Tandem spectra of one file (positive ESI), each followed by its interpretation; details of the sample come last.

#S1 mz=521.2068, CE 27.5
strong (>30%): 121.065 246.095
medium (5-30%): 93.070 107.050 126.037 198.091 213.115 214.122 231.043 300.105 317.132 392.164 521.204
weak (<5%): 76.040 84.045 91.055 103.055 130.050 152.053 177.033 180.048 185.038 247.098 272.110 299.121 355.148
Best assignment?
By mass alone: 121.065 C8H9O+, 107.050 C7H7O+, 93.070 C7H9+. Formula candidates: C24H33N4O7S+ (97% of fragment height). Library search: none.

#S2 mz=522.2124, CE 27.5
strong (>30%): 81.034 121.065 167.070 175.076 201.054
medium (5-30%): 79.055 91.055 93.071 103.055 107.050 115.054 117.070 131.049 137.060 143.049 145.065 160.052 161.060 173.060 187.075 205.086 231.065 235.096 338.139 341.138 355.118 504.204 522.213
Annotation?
By mass alone: 167.070 C9H11O3+, 137.060 C8H9O2+, 121.065 C8H9O+, 117.070 C9H9+, 115.054 C9H7+, 107.050 C7H7O+, 103.055 C8H7+, 91.055 C7H7+. Formula candidates: C21H36N3O10S+ (90% of fragment height). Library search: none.

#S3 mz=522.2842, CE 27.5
strong (>30%): 86.097 [C5H12N+] 104.107 [C5H14NO+] 105.111 125.000 [C2H6O4P+] 184.073 [C5H15NO4P+] 337.274 [C21H37O3+]
medium (5-30%): 55.055 [C4H7+] 60.082 [C3H10N+] 67.055 [C5H7+] 69.071 [C5H9+] 71.074 81.071 [C6H9+] 87.100 95.086 [C7H11+] 98.985 [H4O4P+] 127.004 185.077 186.078 504.335
weak (<5%): 57.034 61.085 69.039 79.055 [C6H7+] 83.086 [C6H11+] 93.070 106.112 109.102 126.003
Which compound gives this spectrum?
Tentatively the lipid LPS 18:2 (C24H44NO9P, [M+H]+).

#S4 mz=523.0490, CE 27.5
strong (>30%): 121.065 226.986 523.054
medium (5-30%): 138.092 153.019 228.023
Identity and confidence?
By mass alone: 138.092 C8H12NO+, 121.065 C8H9O+. No confident formula. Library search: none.

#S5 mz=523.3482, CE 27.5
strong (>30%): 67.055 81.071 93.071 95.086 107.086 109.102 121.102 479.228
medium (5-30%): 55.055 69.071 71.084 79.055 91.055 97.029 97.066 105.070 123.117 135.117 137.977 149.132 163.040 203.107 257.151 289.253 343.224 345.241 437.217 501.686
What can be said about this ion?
By mass alone: 149.132 C11H17+, 135.117 C10H15+, 123.117 C9H15+, 121.102 C9H13+, 109.102 C8H13+, 107.086 C8H11+, 105.070 C8H9+, 91.055 C7H7+. Often a marker: 91.055 (benzyl or tropylium); isomers are possible. No confident formula. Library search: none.

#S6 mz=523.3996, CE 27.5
strong (>30%): 57.071 [C4H9+] 67.055 [C5H7+] 71.086 [C5H11+] 79.055 [C6H7+] 81.034 [C5H5O+] 81.071 [C6H9+] 83.086 [C6H11+] 85.102 [C6H13+] 91.055 [C7H7+] 95.050 [C6H7O+] 95.086 [C7H11+] 105.070 [C8H9+] 109.102 [C8H13+] 193.123 [C12H17O2+] 267.159 [C15H23O4+] 313.273 [C19H37O3+] 505.388 [C31H53O5+] 523.399 [precursor]
medium (5-30%): 55.055 [C4H7+] 57.034 [C3H5O+] 69.005 69.071 [C5H9+] 93.070 [C7H9+] 97.102 [C7H13+] 119.086 [C9H11+] 147.118 [C11H15+] 175.112 [C12H15O+] 211.132 [C12H19O3+]
Which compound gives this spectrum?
Best ion formula, uncertain: C31H55O6+.

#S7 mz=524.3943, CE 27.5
strong (>30%): 67.055 [C5H7+] 69.040 81.070 [C6H9+] 93.071 [C7H9+] 109.101 [C8H13+] 229.143 [C12H21O4+] 335.257
medium (5-30%): 55.055 [C4H7+] 69.071 [C5H9+] 71.086 [C5H11+] 79.055 [C6H7+] 81.034 [C5H5O+] 83.086 [C6H11+] 91.055 [C7H7+] 95.086 [C7H11+] 107.086 [C8H11+] 108.957 121.101 [C9H13+] 136.990 140.048 [C7H8O3+•] 173.118 [C9H17O3+] 373.759 402.690 489.358 [C30H49O5+] 524.402 [precursor]
What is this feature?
Best ion formula, uncertain: C30H54NO6+.

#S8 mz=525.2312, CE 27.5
strong (>30%): 525.233 [precursor]
medium (5-30%): 163.039 [C9H7O3+] 277.178 [C15H26NaO3+] 439.231 [C21H36NaO8+] 481.241 [C23H38NaO9+] 507.220 [C24H36NaO10+]
weak (<5%): 91.055 [C7H7+] 93.071 [C7H9+] 105.071 [C8H9+] 107.050 [C7H7O+] 121.066 [C8H9O+] 121.102 [C9H13+] 135.044 [C8H7O2+] 137.060 [C8H9O2+] 163.076 [C10H11O2+] 164.042 165.091 [C10H13O2+] 167.070 [C9H11O3+] 169.048 [C6H10NaO4+] 192.078 [C11H12O3+•] 193.085 [C9H14NaO3+] 245.064 [C8H14NaO7+] 259.168 [C15H24NaO2+] 289.055 346.139 369.190 [C17H30NaO7+] 421.222 [C23H33O7+] 463.232 [C23H36NaO8+]
Which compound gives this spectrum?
Best ion formula, uncertain: C24H38NaO11+.

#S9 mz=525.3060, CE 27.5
strong (>30%): 81.034 [C5H5O+]
medium (5-30%): 67.055 [C5H7+] 68.998 [C3HO2+] 79.055 [C6H7+] 81.071 [C6H9+] 91.055 [C7H7+] 93.070 [C7H9+] 95.050 [C6H7O+] 95.086 [C7H11+] 105.070 [C8H9+] 107.086 [C8H11+] 111.008 [C5H3O3+] 121.065 [C8H9O+] 121.102 [C9H13+] 123.044 [C7H7O2+] 127.039 [C6H7O3+] 155.034 [C7H7O4+] 163.039 [C9H7O3+] 205.086 [C12H13O3+] 207.065 [C11H11O4+] 223.096 [C12H15O4+] 249.185 [C16H25O2+] 435.253 [C28H35O4+] 453.264 [C28H37O5+] 471.274 [C28H39O6+] 489.285 [C28H41O7+]
weak (<5%): 131.086 [C10H11+] 163.076 [C10H11O2+]
Identity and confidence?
Best ion formula, uncertain: C28H45O9+.

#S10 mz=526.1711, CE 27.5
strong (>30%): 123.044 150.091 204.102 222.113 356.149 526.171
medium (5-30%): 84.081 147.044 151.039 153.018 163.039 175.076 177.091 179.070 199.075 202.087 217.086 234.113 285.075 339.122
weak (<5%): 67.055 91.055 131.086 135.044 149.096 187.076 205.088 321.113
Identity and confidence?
Formula candidates: C27H28NO10+ (94% of fragment height). If C27H28NO10+: main product ions: 356.149 C20H22NO5+, 339.122 C20H19O5+, 321.113 C20H17O4+, 234.113 C13H16NO3+, 222.113 C12H16NO3+, 217.086 C13H13O3+, 204.102 C12H14NO2+, 202.087 C12H12NO2+, 199.075 C13H11O2+, 187.076 C12H11O2+, 179.070 C10H11O3+, 177.091 C11H13O2+, 175.076 C11H11O2+, 163.039 C9H7O3+, 153.018 C7H5O4+, 151.039 C8H7O3+, 150.091 C9H12NO+, 149.096 C10H13O+, 147.044 C9H7O2+, 123.044 C7H7O2+, 91.055 C7H7+, 67.055 C5H7+. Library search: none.

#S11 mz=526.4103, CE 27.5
strong (>30%): 67.055 [C5H7+] 81.071 [C6H9+] 109.102 [C8H13+] 229.144 [C12H21O4+] 337.274 [C21H37O3+] 491.373 [C30H51O5+]
medium (5-30%): 55.055 [C4H7+] 57.034 [C3H5O+] 69.071 [C5H9+] 79.055 [C6H7+] 83.086 [C6H11+] 89.060 91.055 [C7H7+] 93.071 [C7H9+] 95.086 [C7H11+] 107.086 [C8H11+] 119.086 [C9H11+] 123.117 [C9H15+] 133.086 137.096 [C9H13O+] 155.106 [C9H15O2+] 173.117 [C9H17O3+] 263.238 [C18H31O+] 327.202 338.277
weak (<5%): 57.071 [C4H9+] 121.101 [C9H13+] 492.377
Annotation?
Best ion formula, uncertain: C30H56NO6+. This spectrum alone may not be enough to confirm it.
Ranked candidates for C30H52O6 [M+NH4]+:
0.26 CCCCOCCOC(=O)CCC(C)C1CCC2C3C(O)CC4CC(O)CCC4(C)C3CC(O)C12C
0.05 CC(CCC(=O)O)C1CCC2C3C(O)CC4CC(O)CC(C(C)OC(C)(C)C)C4(C)C3CC(O)C12C
0.03 CCCCOC(C)OC(=O)CCC(C)C1CCC2C3C(O)CC4CC(O)CCC4(C)C3CC(O)C12C
0.66 not listed

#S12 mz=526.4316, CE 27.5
strong (>30%): 57.071 [C4H9+] 71.086 [C5H11+] 85.102 [C6H13+] 89.060 133.086
medium (5-30%): 67.055 [C5H7+] 69.017 69.071 [C5H9+] 81.034 [C5H5O+] 81.071 [C6H9+] 93.070 [C7H9+] 99.117 [C7H15+] 104.107 113.133 [C8H17+] 177.112 184.074 327.201 [C14H31O8+] 509.406 [C27H57O8+]
weak (<5%): 55.055 [C4H7+] 69.013 73.066 79.055 [C6H7+] 83.086 [C6H11+] 91.055 [C7H7+] 95.086 [C7H11+] 117.092 [C6H13O2+] 221.139 283.176
What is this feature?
[M+NH4]+ of C27H56O8; a weak lead is CCCCCCCCCCCCCOCCOCCOCCOCCOCCOCCOCCO or something close to it. Class: Organooxygen compounds.
Ranked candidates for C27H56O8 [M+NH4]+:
0.67 CCCCCCCCCCCCCOCCOCCOCCOCCOCCOCCOCCO
0.04 CC(C)CCCCCCCCCCOCCOCCOCCOCCOCCOCCOCCO
0.29 not listed

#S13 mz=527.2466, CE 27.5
strong (>30%): 509.236 [C24H38NaO10+] 527.246 [precursor]
medium (5-30%): 245.063 [C8H14NaO7+] 289.053 [C9H14NaO9+] 441.245 465.247 [C23H38NaO8+] 483.257 [C23H40NaO9+]
weak (<5%): 81.071 91.055 107.086 185.042 203.052 [C6H12NaO6+] 227.053 261.182 [C15H26NaO2+] 279.193 [C15H28NaO3+] 423.232 466.250 484.261 510.239
Which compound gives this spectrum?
C24H40NaO11+; most likely C24H40O11 as [M+Na]+. No structure assigned.

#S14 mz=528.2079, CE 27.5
strong (>30%): 133.065 [C9H9O+] 137.060 [C8H9O2+] 150.091 [C9H12NO+] 179.070 [C10H11O3+] 196.097 [C10H14NO3+]
medium (5-30%): 109.065 [C7H9O+] 118.065 121.065 [C8H9O+] 161.060 [C10H9O2+]
weak (<5%): 91.055 [C7H7+] 94.042 105.070 135.068 135.080 180.073
What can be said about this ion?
Best ion formula, uncertain: C24H34NO12+.

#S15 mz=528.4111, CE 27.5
strong (>30%): 89.060 [C4H9O2+] 133.086 [C6H13O3+]
medium (5-30%): 57.071 [C4H9+] 71.086 [C5H11+] 73.066 [C4H9O+] 85.102 [C6H13+] 117.091 [C6H13O2+] 177.112 [C8H17O4+] 185.190 [C12H25O+] 229.216 [C14H29O2+] 511.383
weak (<5%): 67.055 70.965 79.055 83.086 [C6H11+] 87.045 [C4H7O2+] 99.117 107.071 131.070 141.164 [C10H21+] 221.138 273.244 [C16H33O3+] 371.228 [C16H35O9+]
What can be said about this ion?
Likely CCCCCCCCCCOCCOCCOCCOCCOCCOCCOCCOCCO or a close isomer (C26H54O9, [M+NH4]+).
Ranked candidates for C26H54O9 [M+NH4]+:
0.71 CCCCCCCCCCOCCOCCOCCOCCOCCOCCOCCOCCO
0.29 not listed

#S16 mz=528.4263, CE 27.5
strong (>30%): 67.055 [C5H7+] 109.102 [C8H13+] 229.144 [C12H21O4+] 339.290 [C21H39O3+] 493.389 [C30H53O5+]
medium (5-30%): 55.055 [C4H7+] 57.034 [C3H5O+] 57.071 [C4H9+] 59.050 [C3H7O+] 69.071 [C5H9+] 79.055 [C6H7+] 81.071 [C6H9+] 83.086 [C6H11+] 91.055 [C7H7+] 93.071 [C7H9+] 95.086 [C7H11+] 97.102 [C7H13+] 107.086 [C8H11+] 119.086 [C9H11+] 121.102 [C9H13+] 135.117 [C10H15+] 173.117 [C9H17O3+] 283.263 [C18H35O2+]
weak (<5%): 71.086 [C5H11+] 85.065 97.065 [C6H9O+] 111.081 [C7H11O+] 340.293
Best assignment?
C30H58NO6+; most likely C30H54O6 as [M+NH4]+. No structure assigned. Class: Glycerolipids.

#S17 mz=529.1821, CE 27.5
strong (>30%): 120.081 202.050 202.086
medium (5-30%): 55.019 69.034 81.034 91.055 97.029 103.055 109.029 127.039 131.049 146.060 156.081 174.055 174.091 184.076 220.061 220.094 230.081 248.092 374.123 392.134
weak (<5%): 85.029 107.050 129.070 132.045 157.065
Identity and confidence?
By mass alone: 156.081 C11H10N+, 127.039 C6H7O3+, 120.081 C8H10N+, 109.029 C6H5O2+, 103.055 C8H7+, 97.029 C5H5O2+, 91.055 C7H7+. Often a marker: 120.081 (phenylalanine immonium); isomers are possible. Formula candidates: C26H29N2O10+ (94% of fragment height). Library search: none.

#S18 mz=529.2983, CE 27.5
strong (>30%): 70.066 [C4H8N+] 127.087 [C6H11N2O+] 155.082 [C7H11N2O2+] 343.198 [C15H27N4O5+]
medium (5-30%): 72.082 [C4H10N+] 86.097 [C5H12N+] 145.028 [C9H5O2+] 159.113 [C7H15N2O2+] 177.055 [C10H9O3+] 183.149 [C10H19N2O+] 211.144 [C11H19N2O2+] 240.171 [C12H22N3O2+] 268.166 [C13H22N3O3+] 286.176 [C13H24N3O4+]
weak (<5%): 60.045 87.056 114.092 [C6H12NO+] 167.082 187.108 189.124 [C8H17N2O3+] 391.234 426.270 436.257 454.265 512.275 529.299 [precursor]
What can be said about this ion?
C23H41N6O8+; most likely C23H40N6O8 as [M+H]+. No structure assigned.

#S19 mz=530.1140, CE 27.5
strong (>30%): 81.034 [C5H5O+] 127.039 [C6H7O3+] 217.013 235.024 [C11H7O6+] 245.008 319.008 463.051 [C20H15O13+] 495.077 [C21H19O14+]
medium (5-30%): 53.040 [C4H5+] 69.034 [C4H5O+] 71.050 [C4H7O+] 85.029 [C4H5O2+] 97.029 [C5H5O2+] 99.045 [C5H7O2+] 109.029 [C6H5O2+] 161.023 [C9H5O3+] 189.019 191.034 [C10H7O4+] 207.029 [C10H7O5+] 219.028 263.018 [C12H7O7+] 273.003 291.013 [C13H7O8+] 300.998 333.023 445.039 464.052 477.065
What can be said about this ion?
Best ion formula, uncertain: C21H24NO15+.

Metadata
Organism listed for the study: Persicaria chinensis
Instrument: Q Exactive
Title: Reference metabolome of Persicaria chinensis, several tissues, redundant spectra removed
